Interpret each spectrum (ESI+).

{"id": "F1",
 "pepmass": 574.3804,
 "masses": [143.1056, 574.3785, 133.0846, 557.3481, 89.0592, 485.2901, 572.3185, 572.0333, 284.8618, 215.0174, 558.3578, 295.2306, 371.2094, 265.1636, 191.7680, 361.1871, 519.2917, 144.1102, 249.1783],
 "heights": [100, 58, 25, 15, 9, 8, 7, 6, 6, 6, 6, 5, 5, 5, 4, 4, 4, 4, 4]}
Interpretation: Ion formula probably C26H56NO12+. Confidence 0.88. Elutes at 4.3 min.
Fragment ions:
  574.3785 C26H56NO12+ (precursor)
  265.1636 C12H25O6+
  215.0174 C8H7O7+
  143.1056 C8H15O2+
  89.0592 C4H9O2+

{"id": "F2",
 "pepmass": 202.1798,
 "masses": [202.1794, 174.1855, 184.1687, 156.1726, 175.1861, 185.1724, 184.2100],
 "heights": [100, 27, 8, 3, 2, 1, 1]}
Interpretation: C11H24NO2+; most likely C11H23NO2 as [M+H]+. No structure assigned. This scan alone may not settle the call. Confidence 0.83. Elutes at 4.3 min.
Fragment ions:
  202.1794 C11H24NO2+ (precursor)
  184.1687 C11H22NO+ (H2O lost)
  174.1855 C10H24NO+ (CO lost)

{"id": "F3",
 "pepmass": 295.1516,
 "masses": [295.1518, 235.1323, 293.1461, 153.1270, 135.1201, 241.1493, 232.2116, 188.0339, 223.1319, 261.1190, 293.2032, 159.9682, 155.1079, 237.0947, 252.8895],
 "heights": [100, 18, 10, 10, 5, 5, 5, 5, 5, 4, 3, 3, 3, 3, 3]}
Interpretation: Ion formula probably C14H24NaO5+. This scan alone may not settle the call. Elutes at 4.3 min.

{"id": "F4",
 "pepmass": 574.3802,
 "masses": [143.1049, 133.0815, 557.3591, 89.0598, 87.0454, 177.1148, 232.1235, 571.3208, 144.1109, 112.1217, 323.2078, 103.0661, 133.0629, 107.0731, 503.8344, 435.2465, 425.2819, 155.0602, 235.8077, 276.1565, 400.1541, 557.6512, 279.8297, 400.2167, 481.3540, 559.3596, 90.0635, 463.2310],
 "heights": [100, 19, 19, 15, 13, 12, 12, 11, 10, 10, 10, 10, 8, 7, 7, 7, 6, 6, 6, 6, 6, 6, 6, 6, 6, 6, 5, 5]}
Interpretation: Ion formula probably C26H56NO12+. Elutes at 4.3 min.

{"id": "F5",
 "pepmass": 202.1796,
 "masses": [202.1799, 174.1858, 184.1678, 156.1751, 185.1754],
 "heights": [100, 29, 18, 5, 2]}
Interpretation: C11H24NO2+; most likely C11H23NO2 as [M+H]+. No structure assigned. This scan alone may not settle the call. Confidence 0.80. Elutes at 4.3 min.
Fragment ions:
  202.1799 C11H24NO2+ (precursor)
  174.1858 C10H24NO+ (CO lost)
  156.1751 C10H22N+ (CH2O2 lost)

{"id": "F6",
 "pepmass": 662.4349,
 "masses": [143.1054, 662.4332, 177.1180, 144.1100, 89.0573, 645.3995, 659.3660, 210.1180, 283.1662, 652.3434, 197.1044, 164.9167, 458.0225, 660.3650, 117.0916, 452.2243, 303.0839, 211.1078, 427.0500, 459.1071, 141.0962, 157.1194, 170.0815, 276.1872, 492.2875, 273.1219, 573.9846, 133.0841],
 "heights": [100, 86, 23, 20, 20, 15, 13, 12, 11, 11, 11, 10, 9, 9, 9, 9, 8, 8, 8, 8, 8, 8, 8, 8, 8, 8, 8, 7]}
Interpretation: Composition C30H64NO14+; not identified further. This scan alone may not settle the call. Elutes at 4.4 min.

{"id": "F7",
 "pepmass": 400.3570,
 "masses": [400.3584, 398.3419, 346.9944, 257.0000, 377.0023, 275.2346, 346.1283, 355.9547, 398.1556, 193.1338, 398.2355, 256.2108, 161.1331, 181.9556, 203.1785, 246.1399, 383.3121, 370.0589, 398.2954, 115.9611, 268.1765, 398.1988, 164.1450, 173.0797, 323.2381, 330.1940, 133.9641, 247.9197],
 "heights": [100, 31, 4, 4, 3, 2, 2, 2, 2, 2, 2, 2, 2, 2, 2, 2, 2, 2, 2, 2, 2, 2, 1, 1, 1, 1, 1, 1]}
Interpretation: Composition C27H46NO+; not identified further. This scan alone may not settle the call. Elutes at 4.4 min.

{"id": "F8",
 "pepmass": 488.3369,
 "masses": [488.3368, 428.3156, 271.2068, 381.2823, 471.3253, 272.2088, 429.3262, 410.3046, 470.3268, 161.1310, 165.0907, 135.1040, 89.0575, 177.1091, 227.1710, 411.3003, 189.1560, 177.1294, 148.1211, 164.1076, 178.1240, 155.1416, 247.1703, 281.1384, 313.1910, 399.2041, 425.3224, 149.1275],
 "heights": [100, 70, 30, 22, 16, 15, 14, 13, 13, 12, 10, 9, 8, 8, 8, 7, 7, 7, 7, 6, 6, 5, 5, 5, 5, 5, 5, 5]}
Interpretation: Composition C29H46NO5+; not identified further. Elutes at 4.4 min.

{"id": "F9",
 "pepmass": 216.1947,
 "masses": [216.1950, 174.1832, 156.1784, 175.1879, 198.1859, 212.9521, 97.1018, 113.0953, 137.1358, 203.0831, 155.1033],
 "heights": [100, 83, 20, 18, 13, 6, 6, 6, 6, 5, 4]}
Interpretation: Composition C12H26NO2+; not identified further. This scan alone may not settle the call. Much of the strong signal is not assigned to this ion. Elutes at 4.4 min.

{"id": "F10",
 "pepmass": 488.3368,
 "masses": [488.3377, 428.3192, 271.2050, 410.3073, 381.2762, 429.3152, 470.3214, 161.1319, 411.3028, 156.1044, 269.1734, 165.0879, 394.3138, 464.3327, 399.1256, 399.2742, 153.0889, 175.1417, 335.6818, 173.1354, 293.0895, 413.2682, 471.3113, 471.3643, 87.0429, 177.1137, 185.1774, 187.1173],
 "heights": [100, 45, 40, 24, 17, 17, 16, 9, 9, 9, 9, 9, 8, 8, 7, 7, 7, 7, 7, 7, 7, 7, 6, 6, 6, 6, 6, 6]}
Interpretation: Ion formula probably C29H46NO5+. Elutes at 4.4 min.

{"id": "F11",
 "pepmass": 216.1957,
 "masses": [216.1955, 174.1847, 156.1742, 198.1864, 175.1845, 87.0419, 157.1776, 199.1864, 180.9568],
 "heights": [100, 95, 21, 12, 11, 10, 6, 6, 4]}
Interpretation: C12H26NO2+; most likely C12H25NO2 as [M+H]+. No structure assigned. This scan alone may not settle the call. Confidence 0.92. Elutes at 4.4 min.
Chance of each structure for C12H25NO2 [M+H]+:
  CC(=O)NCCCCCCCCCCO (in silico), p=0.13
  CCCCCCCCN(CCO)C(C)=O (in silico), p=0.04
  none of these, p=0.83
Fragment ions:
  216.1955 C12H26NO2+ (precursor)
  174.1847 C10H24NO+ (C2H2O lost)
  156.1742 C10H22N+ (C2H4O2 lost)

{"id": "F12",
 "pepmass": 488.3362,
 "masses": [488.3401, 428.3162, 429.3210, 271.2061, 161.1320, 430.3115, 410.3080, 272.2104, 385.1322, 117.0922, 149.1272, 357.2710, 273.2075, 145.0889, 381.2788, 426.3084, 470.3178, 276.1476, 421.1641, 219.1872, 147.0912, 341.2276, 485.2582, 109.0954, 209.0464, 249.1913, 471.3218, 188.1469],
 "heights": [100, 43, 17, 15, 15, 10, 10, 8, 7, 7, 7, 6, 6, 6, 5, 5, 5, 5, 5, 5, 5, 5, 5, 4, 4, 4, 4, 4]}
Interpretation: Neutral losses: C2H4O2 to 428.3162. Fragments with one fitting formula: 161.1320 C12H17+, 149.1272 C6H17N2O2+, 147.0912 C9H11N2+. Elutes at 4.4 min.

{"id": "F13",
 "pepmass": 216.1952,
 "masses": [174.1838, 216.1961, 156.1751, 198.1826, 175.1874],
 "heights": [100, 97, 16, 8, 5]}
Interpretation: Composition C12H26NO2+; not identified further. This scan alone may not settle the call. Elutes at 4.4 min.

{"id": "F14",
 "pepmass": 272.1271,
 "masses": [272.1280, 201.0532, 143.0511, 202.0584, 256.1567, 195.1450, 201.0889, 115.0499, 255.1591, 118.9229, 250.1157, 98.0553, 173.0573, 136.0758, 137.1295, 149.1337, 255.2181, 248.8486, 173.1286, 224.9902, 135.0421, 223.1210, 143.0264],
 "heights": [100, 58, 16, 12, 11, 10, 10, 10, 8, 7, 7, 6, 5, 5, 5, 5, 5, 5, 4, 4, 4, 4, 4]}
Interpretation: Composition C16H18NO3+; not identified further. Elutes at 4.5 min.

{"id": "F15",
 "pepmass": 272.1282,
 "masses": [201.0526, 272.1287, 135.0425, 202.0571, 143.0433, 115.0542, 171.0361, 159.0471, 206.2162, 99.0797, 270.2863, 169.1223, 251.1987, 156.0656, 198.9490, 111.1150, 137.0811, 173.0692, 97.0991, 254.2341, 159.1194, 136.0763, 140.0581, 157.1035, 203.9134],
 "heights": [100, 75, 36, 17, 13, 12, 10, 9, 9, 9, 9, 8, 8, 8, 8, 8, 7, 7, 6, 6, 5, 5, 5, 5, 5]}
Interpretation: Composition C16H18NO3+; not identified further. Much of the strong signal is not assigned to this ion. Elutes at 4.5 min.

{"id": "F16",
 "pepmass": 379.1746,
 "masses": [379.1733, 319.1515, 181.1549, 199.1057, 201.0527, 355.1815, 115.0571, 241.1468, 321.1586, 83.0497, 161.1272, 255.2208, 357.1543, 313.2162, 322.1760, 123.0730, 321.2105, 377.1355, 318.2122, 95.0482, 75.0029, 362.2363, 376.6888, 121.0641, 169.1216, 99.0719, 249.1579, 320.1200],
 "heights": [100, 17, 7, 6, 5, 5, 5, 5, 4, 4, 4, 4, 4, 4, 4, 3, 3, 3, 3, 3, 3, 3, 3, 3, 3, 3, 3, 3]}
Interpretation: Ion formula probably C20H27O7+. Elutes at 4.5 min.

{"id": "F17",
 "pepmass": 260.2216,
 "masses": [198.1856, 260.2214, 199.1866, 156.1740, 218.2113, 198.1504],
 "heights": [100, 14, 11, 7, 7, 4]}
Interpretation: [M+H]+ of C14H29NO3; a weak lead is N-[2-(2-hydroxyethoxy)ethyl]-N-octylacetamide, CCCCCCCCN(CCOCCO)C(C)=O or something close to it. Confidence 0.50. Elutes at 4.5 min.
Chance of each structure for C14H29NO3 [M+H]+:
  N-[2-(2-hydroxyethoxy)ethyl]-N-octylacetamide, CCCCCCCCN(CCOCCO)C(C)=O, p=0.41
  none of these, p=0.59
Fragment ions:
  260.2214 C14H30NO3+ (precursor)
  218.2113 C12H28NO2+ (C2H2O lost)
  198.1856 C12H24NO+ (C2H6O2 lost)
  156.1740 C10H22N+

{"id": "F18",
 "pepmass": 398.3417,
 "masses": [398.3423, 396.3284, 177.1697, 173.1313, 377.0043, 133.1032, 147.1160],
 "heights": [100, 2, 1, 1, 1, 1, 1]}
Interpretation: Ion formula probably C27H44NO+. Elutes at 4.5 min.

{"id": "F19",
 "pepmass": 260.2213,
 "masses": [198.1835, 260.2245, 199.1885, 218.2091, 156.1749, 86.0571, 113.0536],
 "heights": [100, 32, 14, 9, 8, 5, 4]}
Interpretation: Ion formula probably C14H30NO3+. This scan alone may not settle the call. Elutes at 4.5 min.

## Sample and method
Sample origin: Homo sapiens
MS platform: maXis impact HD
Material: stool (fecal swab)
Method: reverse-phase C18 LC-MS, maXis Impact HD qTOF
Extract: 90% ethanol-water
Title: American Gut Phase 1 - Metabolomics
